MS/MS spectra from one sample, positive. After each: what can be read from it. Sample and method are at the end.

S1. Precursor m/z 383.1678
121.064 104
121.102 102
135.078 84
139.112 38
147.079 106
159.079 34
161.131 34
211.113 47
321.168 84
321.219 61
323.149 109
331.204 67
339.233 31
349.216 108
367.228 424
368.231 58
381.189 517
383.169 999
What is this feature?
Likely formula C17H28O8 ([M+Na]+, ion C17H28NaO8+). tR 4.6 min.

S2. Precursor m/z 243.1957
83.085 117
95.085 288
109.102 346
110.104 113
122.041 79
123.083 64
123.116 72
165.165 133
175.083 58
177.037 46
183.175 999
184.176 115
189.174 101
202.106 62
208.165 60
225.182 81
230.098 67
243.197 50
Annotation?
Ion formula C14H27O3+; adduct and structure open. This scan alone may not settle the call. tR 4.6 min.

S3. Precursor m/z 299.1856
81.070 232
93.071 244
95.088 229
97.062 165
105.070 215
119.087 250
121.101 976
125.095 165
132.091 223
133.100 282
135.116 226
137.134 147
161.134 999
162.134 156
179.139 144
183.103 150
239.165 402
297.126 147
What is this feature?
Ion formula C16H27O5+; adduct and structure open. This scan alone may not settle the call. tR 4.7 min.

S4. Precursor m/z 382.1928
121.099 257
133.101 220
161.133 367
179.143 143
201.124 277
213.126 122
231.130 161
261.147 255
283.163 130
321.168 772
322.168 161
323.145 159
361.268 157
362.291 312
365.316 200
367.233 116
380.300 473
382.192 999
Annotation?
Best ion formula, uncertain: C22H25FN3O2+. This scan alone may not settle the call. tR 4.7 min.

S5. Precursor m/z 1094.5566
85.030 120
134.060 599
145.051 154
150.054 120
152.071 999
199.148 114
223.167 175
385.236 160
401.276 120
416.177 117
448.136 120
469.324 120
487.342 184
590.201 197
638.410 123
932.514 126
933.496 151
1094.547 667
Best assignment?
Best ion formula, uncertain: C55H84NO21+. This spectrum alone may not be enough to confirm it. tR 4.7 min.
Peak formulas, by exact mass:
  134.060 = C8H8NO+
  150.054 = C8H8NO2+
  152.071 = C8H10NO2+
  199.148 = C15H19+
  385.236 = C24H33O4+
  448.136 = C22H24O10+•
  487.342 = C30H47O5+
  638.410 = C31H60NO12+
  932.514 = C53H74NO13+
  933.496 = C53H73O14+
  1094.547 = C55H84NO21+ (precursor)
Possible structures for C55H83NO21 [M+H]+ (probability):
  avenacin A-1, CNc1ccccc1C(=O)OC1CC2(C)C(O)CC3(C)C4(C)CCC5C(C)(CO)C(OC6OCC(OC7OC(CO)C(O)C(O)C7O)C(O)C6OC6OC(CO)C(O)C(O)C6O)CCC5(C)C4CC4OC43C2CC1(C)C=O 25%
  CNc1ccccc1C(=O)OC1CC2(C)CCC3(C)C4(C)CCC5C(C)(CO)C(OC6OCC(OC7OC(CO)C(O)C(O)C7O)C(O)C6OC6OC(CO)C(O)C(O)C6O)CCC5(C)C4CC4OC43C2(O)CC1(C)C=O 5%
  CNc1ccc(C(=O)OC2CC3(C)CCC4(C)C5(C)CCC6C(C)(CO)C(OC7OCC(OC8OC(CO)C(O)C(O)C8O)C(O)C7OC7OC(CO)C(O)C(O)C7O)CCC6(C)C5CC5OC54C3(O)CC2(C)C=O)cc1 4%
  other 66%

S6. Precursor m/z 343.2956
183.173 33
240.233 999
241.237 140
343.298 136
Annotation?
Ion formula C19H39N2O3+; adduct and structure open. This scan alone may not settle the call. tR 4.7 min.
Peak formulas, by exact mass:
  240.233 = C15H30NO+
  343.298 = C19H39N2O3+ (precursor)

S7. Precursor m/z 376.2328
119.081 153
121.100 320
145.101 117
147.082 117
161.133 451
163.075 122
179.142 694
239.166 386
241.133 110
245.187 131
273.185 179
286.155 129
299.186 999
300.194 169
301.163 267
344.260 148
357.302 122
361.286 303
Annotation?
Best ion formula, uncertain: C18H34NO7+. tR 4.7 min.

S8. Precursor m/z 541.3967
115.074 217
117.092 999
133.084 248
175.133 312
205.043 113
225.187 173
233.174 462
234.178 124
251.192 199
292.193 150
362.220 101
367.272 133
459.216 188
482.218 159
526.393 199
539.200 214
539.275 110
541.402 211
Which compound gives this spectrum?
Ion formula C27H57O10+; adduct and structure open. This scan alone may not settle the call. tR 4.7 min.

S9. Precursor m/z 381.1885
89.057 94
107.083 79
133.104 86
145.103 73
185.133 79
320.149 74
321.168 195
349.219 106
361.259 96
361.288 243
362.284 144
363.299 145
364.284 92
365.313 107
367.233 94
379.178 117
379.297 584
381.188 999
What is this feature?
Best ion formula, uncertain: C18H30NaO7+. This scan alone may not settle the call. Some main peaks are unassigned, so the spectrum may be mixed. tR 4.7 min.

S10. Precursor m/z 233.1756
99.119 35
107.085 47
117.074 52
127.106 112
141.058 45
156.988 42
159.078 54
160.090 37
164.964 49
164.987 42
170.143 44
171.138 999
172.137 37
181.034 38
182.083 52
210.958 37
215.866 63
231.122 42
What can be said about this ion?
Best ion formula, uncertain: C12H25O4+. This scan alone may not settle the call. tR 4.7 min.
Peak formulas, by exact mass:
  107.085 = C8H11+
  171.138 = C10H19O2+ (C2H6O2 lost)

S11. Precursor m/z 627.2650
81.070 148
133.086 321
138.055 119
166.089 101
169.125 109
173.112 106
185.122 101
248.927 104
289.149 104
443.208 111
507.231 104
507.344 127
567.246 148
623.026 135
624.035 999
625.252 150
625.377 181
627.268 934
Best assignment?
By mass alone: 138.055 C7H8NO2+, 133.086 C6H13O3+, 81.070 C6H9+. No confident formula. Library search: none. tR 4.7 min.

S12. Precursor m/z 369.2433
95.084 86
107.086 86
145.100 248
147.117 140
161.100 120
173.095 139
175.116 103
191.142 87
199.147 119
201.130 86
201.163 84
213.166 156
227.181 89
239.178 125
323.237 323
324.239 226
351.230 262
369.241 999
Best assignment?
Best ion formula, uncertain: C24H33O3+. tR 4.8 min.

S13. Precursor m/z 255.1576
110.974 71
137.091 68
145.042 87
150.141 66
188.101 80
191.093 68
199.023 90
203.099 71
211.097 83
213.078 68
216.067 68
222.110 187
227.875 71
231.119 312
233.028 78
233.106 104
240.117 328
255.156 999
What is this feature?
Best ion formula, uncertain: C12H24NaO4+. This scan alone may not settle the call. tR 4.8 min.

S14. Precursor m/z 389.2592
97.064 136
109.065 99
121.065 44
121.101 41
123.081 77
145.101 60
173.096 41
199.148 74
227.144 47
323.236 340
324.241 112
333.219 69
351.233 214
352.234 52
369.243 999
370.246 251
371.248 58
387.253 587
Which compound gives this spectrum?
By mass alone: 145.101 C11H13+, 123.081 C8H11O+, 109.065 C7H9O+, 97.064 C6H9O+. No confident formula. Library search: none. tR 4.8 min.

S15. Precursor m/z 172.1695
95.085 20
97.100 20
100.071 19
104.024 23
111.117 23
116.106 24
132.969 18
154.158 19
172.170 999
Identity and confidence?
Likely formula C10H21NO ([M+H]+, ion C10H22NO+). tR 4.8 min.
Peak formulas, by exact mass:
  95.085 = C7H11+ (C3H11NO lost)
  111.117 = C8H15+ (C2H7NO lost)
  116.106 = C6H14NO+ (C4H8 lost)
  154.158 = C10H20N+ (H2O lost)
  172.170 = C10H22NO+ (precursor)

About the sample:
Organism or sample type: Homo sapiens
Mass spectrometer: maXis
Study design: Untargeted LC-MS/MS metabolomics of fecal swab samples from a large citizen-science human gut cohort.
Clinical group: unhealthy (not otherwise specified)
Material: feces
Extract: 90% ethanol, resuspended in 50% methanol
Dataset: AmericanGut3K dataset
